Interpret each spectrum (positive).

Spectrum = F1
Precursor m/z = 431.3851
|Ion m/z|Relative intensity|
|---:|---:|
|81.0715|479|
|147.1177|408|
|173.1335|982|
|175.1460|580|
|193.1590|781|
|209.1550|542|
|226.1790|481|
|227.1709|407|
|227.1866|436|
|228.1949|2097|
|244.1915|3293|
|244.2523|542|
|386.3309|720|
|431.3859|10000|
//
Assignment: Tentative composition C29H51O2+. A better scan would help confirm this. RT = 3.0 min

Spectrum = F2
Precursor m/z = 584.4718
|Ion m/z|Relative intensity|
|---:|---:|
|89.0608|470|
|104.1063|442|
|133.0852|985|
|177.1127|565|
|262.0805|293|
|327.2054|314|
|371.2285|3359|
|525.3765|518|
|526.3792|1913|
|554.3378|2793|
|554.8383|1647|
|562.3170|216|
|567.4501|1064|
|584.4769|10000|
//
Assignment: Main product ions: 567.4501 C30H63O9+, 371.2285 C16H35O9+. C30H66NO9+; most likely C30H62O9 as [M+NH4]+. No structure assigned. RT = 2.4 min.
Structure candidates for C30H62O9 [M+NH4]+, most likely first: CCCCCCCCCCCCCCOCCOCCOCCOCCOCCOCCOCCOCCO 40% | none of these 60%

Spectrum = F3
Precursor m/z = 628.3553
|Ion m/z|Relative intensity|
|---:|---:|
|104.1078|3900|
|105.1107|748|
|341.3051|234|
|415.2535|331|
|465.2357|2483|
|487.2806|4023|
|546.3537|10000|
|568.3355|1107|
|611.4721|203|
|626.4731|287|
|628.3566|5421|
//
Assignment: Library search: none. No confident formula. Losses from the precursor: C2H4O2 to 568.3355. Small ions: 104.1078 C5H14NO+. RT = 2.4 min

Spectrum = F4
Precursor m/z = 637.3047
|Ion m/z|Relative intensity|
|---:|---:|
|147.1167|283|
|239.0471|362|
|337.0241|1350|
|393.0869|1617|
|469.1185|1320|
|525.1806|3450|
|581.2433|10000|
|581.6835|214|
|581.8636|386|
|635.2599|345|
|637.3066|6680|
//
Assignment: Tentative composition C33H51O8P2+. Another ion of the same compound would help confirm this. RT = 2.7 min

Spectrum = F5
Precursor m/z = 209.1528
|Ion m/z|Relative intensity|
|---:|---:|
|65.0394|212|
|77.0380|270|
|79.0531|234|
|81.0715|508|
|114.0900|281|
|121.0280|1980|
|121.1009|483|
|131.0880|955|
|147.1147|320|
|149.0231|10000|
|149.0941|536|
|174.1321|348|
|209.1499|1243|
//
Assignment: Tentative composition C13H21O2+. Another ion of the same compound would help confirm this. Some main peaks are unassigned, so the spectrum may be mixed. RT = 3.1 min

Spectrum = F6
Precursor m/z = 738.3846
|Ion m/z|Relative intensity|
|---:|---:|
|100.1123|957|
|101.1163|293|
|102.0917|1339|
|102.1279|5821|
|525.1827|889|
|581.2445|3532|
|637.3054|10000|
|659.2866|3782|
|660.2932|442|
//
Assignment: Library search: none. No confident formula. Small ions: 102.1279 C6H16N+, 100.1123 C6H14N+. RT = 2.6 min

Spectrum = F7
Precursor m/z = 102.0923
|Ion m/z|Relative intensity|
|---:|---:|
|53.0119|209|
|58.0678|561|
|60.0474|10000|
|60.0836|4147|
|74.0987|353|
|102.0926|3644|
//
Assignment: Tentative composition C5H12NO+. RT = 2.9 min

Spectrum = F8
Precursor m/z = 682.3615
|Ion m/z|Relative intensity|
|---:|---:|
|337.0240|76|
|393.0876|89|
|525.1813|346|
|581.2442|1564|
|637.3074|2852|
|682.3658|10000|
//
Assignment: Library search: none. Ranked ion formulas (unconfirmed): C31H56NO15+, score 0.13. Losses from the precursor: C2H7N to 637.3074. RT = 2.6 min

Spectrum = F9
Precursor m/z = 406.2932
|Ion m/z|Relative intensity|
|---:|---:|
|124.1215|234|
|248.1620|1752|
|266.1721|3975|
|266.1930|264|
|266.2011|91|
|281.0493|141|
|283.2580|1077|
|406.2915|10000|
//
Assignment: Tentative composition C22H41NNaO4+. RT = 3.1 min

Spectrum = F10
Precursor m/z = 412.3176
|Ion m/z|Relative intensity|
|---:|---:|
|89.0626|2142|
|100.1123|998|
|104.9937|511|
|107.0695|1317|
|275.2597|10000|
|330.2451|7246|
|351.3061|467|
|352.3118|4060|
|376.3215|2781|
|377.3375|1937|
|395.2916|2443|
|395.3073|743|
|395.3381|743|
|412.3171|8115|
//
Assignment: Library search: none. Ranked ion formulas (unconfirmed): C22H42N3O4+, score 0.77; C27H42NO2+, score 0.22. The first would be C22H41N3O4 as [M+H]+. Losses from the precursor: NH3 to 395.2916. Small ions: 107.0695 C4H11O3+, 100.1123 C6H14N+. RT = 3.1 min

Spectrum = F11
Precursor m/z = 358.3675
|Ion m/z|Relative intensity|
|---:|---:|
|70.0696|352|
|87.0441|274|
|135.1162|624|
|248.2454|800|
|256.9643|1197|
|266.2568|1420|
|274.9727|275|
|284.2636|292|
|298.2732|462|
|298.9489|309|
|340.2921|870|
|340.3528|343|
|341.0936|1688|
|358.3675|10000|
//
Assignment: Tentative composition C22H48NO2+. This spectrum alone may not be enough to confirm it. RT = 3.0 min

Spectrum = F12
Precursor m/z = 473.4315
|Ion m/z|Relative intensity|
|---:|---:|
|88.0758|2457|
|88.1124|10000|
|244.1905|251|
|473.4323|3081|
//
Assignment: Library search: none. Ranked ion formulas (unconfirmed): C27H57N2O4+, score 0.75. Under C27H57N2O4+: main product ions: 88.1124 C5H14N+, 88.0758 C4H10NO+. RT = 3.0 min

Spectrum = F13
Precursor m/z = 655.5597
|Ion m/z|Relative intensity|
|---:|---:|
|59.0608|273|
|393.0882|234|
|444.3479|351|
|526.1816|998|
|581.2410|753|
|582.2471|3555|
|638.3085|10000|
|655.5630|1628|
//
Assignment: Tentative composition C38H75N2O6+. Another ion of the same compound would help confirm this. Some main peaks are unassigned, so the spectrum may be mixed. RT = 3.0 min

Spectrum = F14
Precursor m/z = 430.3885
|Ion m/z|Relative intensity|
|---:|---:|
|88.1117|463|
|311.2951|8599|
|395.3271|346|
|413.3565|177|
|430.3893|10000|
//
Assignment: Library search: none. Ranked ion formulas (unconfirmed): C25H52NO4+, score 0.63. Small ions: 88.1117 C5H14N+. RT = 2.9 min

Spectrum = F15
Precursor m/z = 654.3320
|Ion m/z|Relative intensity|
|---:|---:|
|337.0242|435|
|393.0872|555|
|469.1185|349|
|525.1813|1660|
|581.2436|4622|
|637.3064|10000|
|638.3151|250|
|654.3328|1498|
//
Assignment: Main product ions: 637.3064 C33H51O8P2+, 581.2436 C29H43O8P2+, 525.1813 C25H35O8P2+. [M+NH4]+ of C33H50O8P2; best candidate, uncertain: CC(C)(C)c1ccc(OP2(=O)OCC3(CO2)COP(=O)(Oc2ccc(C(C)(C)C)cc2C(C)(C)C)OC3)c(C(C)(C)C)c1. RT = 2.7 min.
Structure candidates for C33H50O8P2 [M+NH4]+, most likely first: CC(C)(C)c1ccc(OP2(=O)OCC3(CO2)COP(=O)(Oc2ccc(C(C)(C)C)cc2C(C)(C)C)OC3)c(C(C)(C)C)c1 63% | none of these 37%

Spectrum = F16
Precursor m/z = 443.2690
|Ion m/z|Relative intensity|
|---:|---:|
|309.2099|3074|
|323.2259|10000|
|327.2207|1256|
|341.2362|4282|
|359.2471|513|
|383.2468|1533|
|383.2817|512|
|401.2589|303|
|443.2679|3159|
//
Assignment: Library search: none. Ranked ion formulas (unconfirmed): C29H35N2O2+, score 0.49. Losses from the precursor: C2H4O2 to 383.2468. RT = 3.2 min

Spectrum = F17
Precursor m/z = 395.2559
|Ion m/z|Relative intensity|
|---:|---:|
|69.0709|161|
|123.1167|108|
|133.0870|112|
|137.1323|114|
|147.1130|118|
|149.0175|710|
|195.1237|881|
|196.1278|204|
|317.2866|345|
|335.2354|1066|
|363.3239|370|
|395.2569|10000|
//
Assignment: Ion formula C21H40KO4+; adduct and structure open. Another ion of the same compound would help confirm this. RT = 3.0 min

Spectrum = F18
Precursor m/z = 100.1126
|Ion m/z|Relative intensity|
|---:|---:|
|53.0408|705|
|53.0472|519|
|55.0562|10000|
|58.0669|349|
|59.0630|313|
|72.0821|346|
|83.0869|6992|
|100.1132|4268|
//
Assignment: Ion formula C6H14N+; adduct and structure open. RT = 3.1 min

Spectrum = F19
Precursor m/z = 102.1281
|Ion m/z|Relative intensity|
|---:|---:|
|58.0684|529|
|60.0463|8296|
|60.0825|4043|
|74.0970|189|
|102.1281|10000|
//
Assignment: Tentative composition C6H16N+. RT = 3.1 min

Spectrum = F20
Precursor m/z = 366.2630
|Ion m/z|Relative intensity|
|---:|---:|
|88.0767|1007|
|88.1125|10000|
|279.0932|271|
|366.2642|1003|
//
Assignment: Tentative composition C21H36NO4+. A better scan would help confirm this. RT = 2.9 min

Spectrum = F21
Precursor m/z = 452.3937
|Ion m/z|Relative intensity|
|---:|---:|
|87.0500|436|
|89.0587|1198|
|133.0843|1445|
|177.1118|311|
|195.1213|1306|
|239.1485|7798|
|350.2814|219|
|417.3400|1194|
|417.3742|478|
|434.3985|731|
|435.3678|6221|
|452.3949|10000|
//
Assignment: [M+NH4]+ of C24H50O6; a weak lead is CCCCCCCCCCCCCCOCCOCCOCCOCCOCCO or something close to it. Likely class: Organooxygen compounds. RT = 3.0 min.
Structure candidates for C24H50O6 [M+NH4]+, most likely first: CCCCCCCCCCCCCCOCCOCCOCCOCCOCCO 43% | CCCCCCCCCCCCC(C)OCCOCCOCCOCCOCCO (in silico) 5% | none of these 52%

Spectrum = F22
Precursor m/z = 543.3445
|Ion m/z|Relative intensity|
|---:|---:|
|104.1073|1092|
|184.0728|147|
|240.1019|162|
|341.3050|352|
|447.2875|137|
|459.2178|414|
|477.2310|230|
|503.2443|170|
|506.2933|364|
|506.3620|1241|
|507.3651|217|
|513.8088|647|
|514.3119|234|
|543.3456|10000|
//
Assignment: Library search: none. No confident formula. Small ions: 104.1073 C5H14NO+. RT = 2.5 min

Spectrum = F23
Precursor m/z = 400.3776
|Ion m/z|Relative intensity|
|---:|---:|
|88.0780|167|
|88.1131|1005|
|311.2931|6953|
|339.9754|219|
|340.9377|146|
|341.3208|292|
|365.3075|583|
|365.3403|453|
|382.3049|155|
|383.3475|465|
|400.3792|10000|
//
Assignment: C24H50NO3+; most likely C24H50NO3 as [M]+. No structure assigned. A better scan would help confirm this. RT = 3.1 min.
Structure candidates for C24H50NO3 [M]+, most likely first: 2-hydroxyethyl-dimethyl-(2-octadecanoyloxyethyl)azanium, CCCCCCCCCCCCCCCCCC(=O)OCC[N+](C)(C)CCO 44% | none of these 56%

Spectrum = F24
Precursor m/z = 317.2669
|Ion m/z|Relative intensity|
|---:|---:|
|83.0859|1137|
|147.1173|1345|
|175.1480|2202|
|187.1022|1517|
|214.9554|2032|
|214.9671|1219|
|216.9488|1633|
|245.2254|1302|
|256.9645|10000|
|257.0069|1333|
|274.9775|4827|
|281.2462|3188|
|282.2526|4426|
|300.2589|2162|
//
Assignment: Tentative composition C18H37O4+. A better scan would help confirm this. RT = 2.9 min

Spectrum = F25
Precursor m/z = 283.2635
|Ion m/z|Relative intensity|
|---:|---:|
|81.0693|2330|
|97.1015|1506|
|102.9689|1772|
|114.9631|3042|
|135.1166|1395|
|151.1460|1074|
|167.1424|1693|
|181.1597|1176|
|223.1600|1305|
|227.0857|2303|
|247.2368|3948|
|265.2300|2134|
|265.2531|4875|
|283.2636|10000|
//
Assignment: Ion formula C18H35O2+; adduct and structure open. A better scan would help confirm this. RT = 3.0 min

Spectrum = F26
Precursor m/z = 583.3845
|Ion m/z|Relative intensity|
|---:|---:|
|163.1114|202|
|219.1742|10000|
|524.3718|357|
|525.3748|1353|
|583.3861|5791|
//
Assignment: Tentative composition C33H51N4O5+. RT = 2.5 min.
Structure candidates for C33H47N3O5 [M+NH4]+, most likely first: CC(C)(C)c1cc(Cn2c(=O)[nH]c(=O)n(Cc3cc(C(C)(C)C)c(O)c(C(C)(C)C)c3)c2=O)cc(C(C)(C)C)c1O 46% | none of these 54%

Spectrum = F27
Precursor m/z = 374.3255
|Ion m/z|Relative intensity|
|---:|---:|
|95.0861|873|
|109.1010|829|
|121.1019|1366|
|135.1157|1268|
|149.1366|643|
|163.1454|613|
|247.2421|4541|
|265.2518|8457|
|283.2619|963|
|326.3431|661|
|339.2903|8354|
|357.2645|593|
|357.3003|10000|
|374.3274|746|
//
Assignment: Peaks explained: 357.3003 C21H41O4+, 339.2903 C21H39O3+, 265.2518 C18H33O+, 247.2421 C18H31+, 135.1157 C10H15+, 121.1019 C9H13+. Likely the lipid MG 18:1 (C21H40O4, [M+NH4]+). RT = 3.0 min

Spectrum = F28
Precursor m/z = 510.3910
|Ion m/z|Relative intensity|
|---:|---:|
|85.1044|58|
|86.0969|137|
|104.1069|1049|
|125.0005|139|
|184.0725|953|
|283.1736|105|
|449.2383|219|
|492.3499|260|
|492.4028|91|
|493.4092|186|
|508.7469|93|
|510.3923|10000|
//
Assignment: A weak lead: LPC O-18:0, C26H56NO6P, [M+H]+. RT = 3.0 min

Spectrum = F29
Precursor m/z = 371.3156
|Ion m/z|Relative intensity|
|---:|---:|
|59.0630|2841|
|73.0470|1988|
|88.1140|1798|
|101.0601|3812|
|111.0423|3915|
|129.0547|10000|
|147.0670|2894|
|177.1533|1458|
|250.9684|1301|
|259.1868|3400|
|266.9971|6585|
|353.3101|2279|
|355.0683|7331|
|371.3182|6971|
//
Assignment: Fragment formulas: 129.0547 C6H9O3+, 101.0601 C5H9O2+. C22H43O4+; most likely C22H42O4 as [M+H]+. No structure assigned. RT = 3.0 min

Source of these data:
Species: Homo sapiens
Preparation in this study: Serum lipid extraction.
Sample: material: serum; clinical group: benign multiple sclerosis; method: LC-QTOF positive mode
Title: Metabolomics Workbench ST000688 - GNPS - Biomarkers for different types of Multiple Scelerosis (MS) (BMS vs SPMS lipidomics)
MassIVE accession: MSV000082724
